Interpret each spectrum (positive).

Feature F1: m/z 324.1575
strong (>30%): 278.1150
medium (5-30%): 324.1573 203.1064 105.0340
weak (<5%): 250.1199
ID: Tentative composition C20H22NO3+. A better scan would help confirm this. RT 193 s.

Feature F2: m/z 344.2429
strong (>30%): 275.2005 149.0961 [C10H13O+] 105.0702 [C8H9+] 93.0704 [C7H9+] 91.0548 [C7H7+] 81.0705 [C6H9+] 79.0550 [C6H7+] 69.0707 [C5H9+] 67.0551 [C5H7+]
medium (5-30%): 147.1168 [C11H15+] 133.1011 [C10H13+] 131.0854 [C10H11+] 121.1012 [C9H13+] 119.0858 [C9H11+] 107.0861 [C8H11+] 107.0495 [C7H7O+] 95.0861 [C7H11+] 83.0497 [C5H7O+]
ID: The ion is C18H34NO5+. RT 195 s.

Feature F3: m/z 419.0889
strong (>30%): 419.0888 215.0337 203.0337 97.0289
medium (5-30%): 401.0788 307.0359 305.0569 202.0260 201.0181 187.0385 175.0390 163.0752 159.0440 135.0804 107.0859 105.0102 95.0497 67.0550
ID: Neutral losses: H2O to 401.0788. Candidate ion formulas, none certain: C20H20O8P+ 0.62; C21H20ClO7+ 0.25. Top candidate: [M+H]+ of C20H19O8P. Under C20H20O8P+: fragment formulas: 401.0788 C20H18O7P+, 307.0359 C14H12O6P+, 305.0569 C15H14O5P+, 215.0337 C12H7O4+, 203.0337 C11H7O4+, 187.0385 C11H7O3+, 175.0390 C10H7O3+, 163.0752 C10H11O2+, 159.0440 C10H7O2+, 135.0804 C9H11O+, 107.0859 C8H11+, 97.0289 C5H5O2+, 95.0497 C6H7O+, 67.0550 C5H7+. RT 195 s.

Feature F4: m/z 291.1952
strong (>30%): 291.1950 [C18H27O3+ precursor] 273.1837 145.1010 [C11H13+] 131.0857 [C10H11+] 119.0856 [C9H11+] 107.0858 [C8H11+] 105.0703 [C8H9+] 93.0704 [C7H9+] 91.0548 [C7H7+] 81.0706 [C6H9+] 79.0550 [C6H7+] 69.0707 [C5H9+] 67.0550 [C5H7+]
medium (5-30%): 149.0962 [C10H13O+] 133.1014 [C10H13+] 95.0860 [C7H11+] 95.0498 [C6H7O+] 81.0341 [C5H5O+]
ID: The ion is C18H27O3+. RT 196 s.

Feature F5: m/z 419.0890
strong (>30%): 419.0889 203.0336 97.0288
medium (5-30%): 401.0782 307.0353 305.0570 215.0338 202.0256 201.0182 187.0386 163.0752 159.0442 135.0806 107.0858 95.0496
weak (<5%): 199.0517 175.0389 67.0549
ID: Neutral losses: H2O to 401.0782. Low-mass fragments fit 107.0858 C8H11+, 97.0288 C5H5O2+, 95.0496 C6H7O+, 67.0549 C5H7+. Candidate ion formulas, none certain: C21H20ClO7+ 0.29; C22H15N2O7+ 0.14; C25H16NaO5+ 0.09. RT 198 s.

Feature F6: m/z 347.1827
strong (>30%): 347.1829 [C18H28NaO5+ precursor] 260.1381 [C14H21NaO3+•] 207.0992 [C10H16NaO3+] 166.0963
medium (5-30%): 301.1400 [C16H22NaO4+] 187.0729 [C10H12NaO2+] 82.0032
ID: Tentative composition C18H28NaO5+. This ion alone may not settle the call. RT 198 s.

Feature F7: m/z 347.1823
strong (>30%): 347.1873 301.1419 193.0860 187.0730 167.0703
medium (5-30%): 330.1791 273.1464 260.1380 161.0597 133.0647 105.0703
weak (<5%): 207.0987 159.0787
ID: Neutral losses: C2H6O to 301.1419. Low-mass fragments fit 105.0703 C8H9+. Candidate ion formulas, none certain: C18H28NaO5+ 0.18. RT 200 s.

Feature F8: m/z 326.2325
strong (>30%): 292.1984 167.1064 [C10H15O2+] 125.0961 [C8H13O+] 121.1013 [C9H13+] 119.0858 [C9H11+] 107.0858 [C8H11+] 105.0701 [C8H9+] 95.0860 [C7H11+] 93.0704 [C7H9+] 91.0548 [C7H7+] 83.0498 [C5H7O+] 81.0705 [C6H9+] 79.0549 [C6H7+] 71.0499 [C4H7O+] 69.0707 [C5H9+] 67.0551 [C5H7+] 57.0344 [C3H5O+] 55.0551 [C4H7+]
ID: Likely formula C18H28O4 ([M+NH4]+, ion C18H32NO4+). RT 202 s.

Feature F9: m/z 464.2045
strong (>30%): 464.2035 [C25H31NNaO6+ precursor] 430.1995 332.1254 [C19H19NNaO3+] 294.1100 [C16H17NNaO3+] 279.0867 [C14H15O6+] 276.0991 [C16H15NNaO2+] 247.0970 [C14H15O4+] 140.0681 [C5H11NNaO2+]
medium (5-30%): 278.1159 [C16H17NNaO2+] 264.0984 263.0920 [C14H15O5+] 248.1051 [C15H15NNaO+] 193.0837 [C9H14NaO3+] 157.0495 [C7H9O4+] 156.0419 [C8H7NNaO+]
weak (<5%): 332.0869 161.0567 [C8H10NaO2+]
ID: Tentative composition C25H31NNaO6+. This ion alone may not settle the call. RT 202 s.

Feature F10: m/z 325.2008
strong (>30%): 291.1954 289.1802 [C18H25O3+] 273.1842 189.1119 [C9H17O4+] 137.0961 [C9H13O+] 135.0803 [C9H11O+] 125.0962 [C8H13O+] 119.0856 [C9H11+] 107.0859 [C8H11+] 107.0494 [C7H7O+] 97.1015 [C7H13+] 93.0704 [C7H9+] 91.0546 [C7H7+] 83.0862 [C6H11+] 81.0705 [C6H9+] 79.0550 [C6H7+] 67.0551 [C5H7+] 55.0551 [C4H7+]
ID: The ion is C18H29O5+. RT 203 s.

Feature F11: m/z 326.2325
strong (>30%): 147.1164 [C11H15+] 131.0853 [C10H11+] 121.1015 [C9H13+] 119.0858 [C9H11+] 107.0860 [C8H11+] 105.0702 [C8H9+] 105.0337 [C7H5O+] 97.0651 [C6H9O+] 95.0861 [C7H11+] 93.0705 [C7H9+] 91.0547 [C7H7+] 83.0498 [C5H7O+] 81.0706 [C6H9+] 79.0549 [C6H7+] 71.0500 [C4H7O+] 69.0707 [C5H9+] 67.0551 [C5H7+] 55.0551 [C4H7+]
ID: Likely formula C18H28O4 ([M+NH4]+, ion C18H32NO4+). RT 204 s.

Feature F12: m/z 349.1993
strong (>30%): 349.1993 [C18H30NaO5+ precursor]
medium (5-30%): 331.1890 [C18H28NaO4+] 262.1544 247.1310 [C13H20NaO3+] 207.0994 [C10H16NaO3+] 133.0629 [C7H10NaO+]
weak (<5%): 332.1965 [C18H29NaO4+•] 331.9792 319.0036 303.1589 [C16H24NaO4+] 241.3032 178.0868 93.0322 [C4H6NaO+] 82.0031
ID: Likely formula C18H30O5 ([M+Na]+, ion C18H30NaO5+). RT 205 s.

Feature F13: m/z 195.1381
strong (>30%): 195.1379 [C12H19O2+ precursor] 163.0389 95.0861 [C7H11+] 93.0704 [C7H9+] 81.0705 [C6H9+] 79.0549 [C6H7+] 67.0551 [C5H7+]
medium (5-30%): 177.1272 [C12H17O+] 159.1169 [C12H15+] 149.1327 [C11H17+] 135.1168 [C10H15+] 131.0858 [C10H11+] 117.0700 [C9H9+] 107.0860 [C8H11+] 97.0653 [C6H9O+] 91.0547 [C7H7+] 83.0499 [C5H7O+] 69.0706 [C5H9+]
ID: The ion is C12H19O2+. RT 208 s.

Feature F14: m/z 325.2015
strong (>30%): 291.1950 179.1067 [C11H15O2+] 137.0964 [C9H13O+] 125.0964 [C8H13O+] 119.0858 [C9H11+] 109.0652 [C7H9O+] 107.0858 [C8H11+] 107.0497 [C7H7O+] 105.0704 [C8H9+] 97.0290 [C5H5O2+] 95.0862 [C7H11+] 95.0497 [C6H7O+] 93.0704 [C7H9+] 91.0550 [C7H7+] 83.0500 [C5H7O+] 81.0707 [C6H9+] 69.0707 [C5H9+] 67.0551 [C5H7+]
ID: Tentative composition C18H29O5+. RT 211 s.

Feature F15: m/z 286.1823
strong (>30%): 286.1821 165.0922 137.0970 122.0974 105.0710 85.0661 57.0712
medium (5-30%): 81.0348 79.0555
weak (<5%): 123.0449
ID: Low-mass fragments fit 165.0922 C10H13O2+, 137.0970 C9H13O+, 122.0974 C8H12N+, 105.0710 C8H9+. RT 212 s.

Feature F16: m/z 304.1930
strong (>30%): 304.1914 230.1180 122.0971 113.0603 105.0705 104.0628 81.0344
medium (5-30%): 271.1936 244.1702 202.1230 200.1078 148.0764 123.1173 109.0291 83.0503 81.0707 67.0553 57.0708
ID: Low-mass fragments fit 123.1173 C9H15+, 122.0971 C8H12N+, 113.0603 C6H9O2+, 109.0291 C6H5O2+, 105.0705 C8H9+, 81.0707 C6H9+, 81.0344 C5H5O+, 67.0553 C5H7+, 57.0708 C4H9+. RT 212 s.

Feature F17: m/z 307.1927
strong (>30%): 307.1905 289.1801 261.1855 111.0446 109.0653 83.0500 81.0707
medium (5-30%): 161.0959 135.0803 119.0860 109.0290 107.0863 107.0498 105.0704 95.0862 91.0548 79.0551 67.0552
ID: Low-mass fragments fit 119.0860 C9H11+, 111.0446 C6H7O2+, 109.0653 C7H9O+, 109.0290 C6H5O2+, 107.0863 C8H11+, 107.0498 C7H7O+, 105.0704 C8H9+, 95.0862 C7H11+, 91.0548 C7H7+, 83.0500 C5H7O+, 81.0707 C6H9+, 79.0551 C6H7+, 67.0552 C5H7+. Commonly read as 91.0548 (benzyl or tropylium), though other structures fit. RT 212 s.

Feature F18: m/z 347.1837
strong (>30%): 347.1835 [C18H28NaO5+ precursor] 301.1417 [C16H22NaO4+] 187.0734 [C10H12NaO2+]
medium (5-30%): 221.1158 [C11H18NaO3+]
weak (<5%): 271.1678 [C16H24NaO2+] 82.0032
ID: Tentative composition C18H28NaO5+. RT 212 s.

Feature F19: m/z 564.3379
strong (>30%): 351.2527 [C21H35O4+] 269.1740 [C15H25O4+] 259.2055 [C18H27O+] 229.1438 [C12H21O4+] 159.1166 [C12H15+] 147.1167 [C11H15+] 133.1012 [C10H13+] 121.1014 [C9H13+] 119.0858 [C9H11+] 109.1013 [C8H13+] 107.0858 [C8H11+] 105.0700 [C8H9+] 95.0859 [C7H11+] 93.0705 [C7H9+] 91.0546 [C7H7+] 81.0704 [C6H9+] 79.0550 [C6H7+] 67.0550 [C5H7+]
ID: Likely formula C27H46O11 ([M+NH4]+, ion C27H50NO11+). RT 214 s.

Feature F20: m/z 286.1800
strong (>30%): 286.1796 [C18H24NO2+ precursor] 165.0909 [C10H13O2+] 137.0961 [C9H13O+] 121.0649 [C8H9O+] 105.0702 [C8H9+] 85.0654 [C5H9O+] 57.0708 [C4H9+]
medium (5-30%): 123.0443 [C7H7O2+] 122.0965 [C8H12N+] 107.0494 [C7H7O+] 93.0704 [C7H9+] 81.0340 [C5H5O+] 79.0548 [C6H7+]
ID: Likely formula C18H23NO2 ([M+H]+, ion C18H24NO2+). RT 214 s.

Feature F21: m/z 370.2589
strong (>30%): 325.2010 [C18H29O5+] 233.1544 204.0375 203.0344 137.0963 [C9H13O+] 99.0448 [C5H7O2+] 95.0501 [C6H7O+] 93.0707 [C7H9+]
medium (5-30%): 290.1881 [C18H26O3+•] 122.0733 [C8H10O+•] 121.1015 [C9H13+] 109.1017 [C8H13+] 109.0653 [C7H9O+] 107.0499 [C7H7O+] 105.0706 [C8H9+] 81.0708 [C6H9+] 79.0550 [C6H7+] 67.0551 [C5H7+]
ID: The ion is C20H36NO5+. RT 215 s.

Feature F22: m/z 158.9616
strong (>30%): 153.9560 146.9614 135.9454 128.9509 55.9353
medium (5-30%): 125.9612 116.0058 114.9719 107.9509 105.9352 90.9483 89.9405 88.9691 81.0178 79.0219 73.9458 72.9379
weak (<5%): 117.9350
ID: Likely inorganic or metal-containing ion. RT 217 s.

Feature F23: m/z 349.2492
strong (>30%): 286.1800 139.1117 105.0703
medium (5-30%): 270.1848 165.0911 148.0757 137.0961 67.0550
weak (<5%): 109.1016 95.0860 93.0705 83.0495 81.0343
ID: Candidate ion formulas, none certain: C20H33N2O3+ 0.54. Top candidate: [M+H]+ of C20H32N2O3. Under C20H33N2O3+: peaks explained: 286.1800 C18H24NO2+, 270.1848 C18H24NO+, 165.0911 C10H13O2+, 148.0757 C9H10NO+, 139.1117 C9H15O+, 137.0961 C9H13O+, 109.1016 C8H13+, 105.0703 C8H9+, 95.0860 C7H11+, 93.0705 C7H9+, 83.0495 C5H7O+, 81.0343 C5H5O+, 67.0550 C5H7+. RT 219 s.

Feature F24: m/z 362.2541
strong (>30%): 121.1014 [C9H13+] 119.0856 [C9H11+] 95.0860 [C7H11+] 93.0704 [C7H9+] 91.0547 [C7H7+] 83.0862 [C6H11+] 81.0706 [C6H9+] 79.0549 [C6H7+] 69.0708 [C5H9+] 67.0550 [C5H7+] 57.0344 [C3H5O+] 55.0551 [C4H7+]
medium (5-30%): 294.2192 109.1015 [C8H13+] 105.0704 [C8H9+] 83.0497 [C5H7O+] 81.0342 [C5H5O+] 71.0500 [C4H7O+]
ID: Likely formula C18H32O6 ([M+NH4]+, ion C18H36NO6+). RT 219 s.

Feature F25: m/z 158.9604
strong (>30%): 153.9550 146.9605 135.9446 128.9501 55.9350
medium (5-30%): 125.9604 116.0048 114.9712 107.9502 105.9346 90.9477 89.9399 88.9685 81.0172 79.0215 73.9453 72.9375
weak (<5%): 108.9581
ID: Likely inorganic or metal-containing ion. RT 220 s.

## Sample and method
Sample origin: Limonia acidissima
Mass spectrometer: Q Exactive
Preparation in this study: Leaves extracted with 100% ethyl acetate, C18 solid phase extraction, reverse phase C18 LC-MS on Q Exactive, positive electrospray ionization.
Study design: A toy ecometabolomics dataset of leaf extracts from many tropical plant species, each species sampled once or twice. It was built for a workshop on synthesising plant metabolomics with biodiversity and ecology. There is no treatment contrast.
Run details: material: leaves; extract: ethyl acetate (100%); method: Q Exactive, reverse phase C18, ESI positive
Dataset: sdiv ecometabolomics toydataset
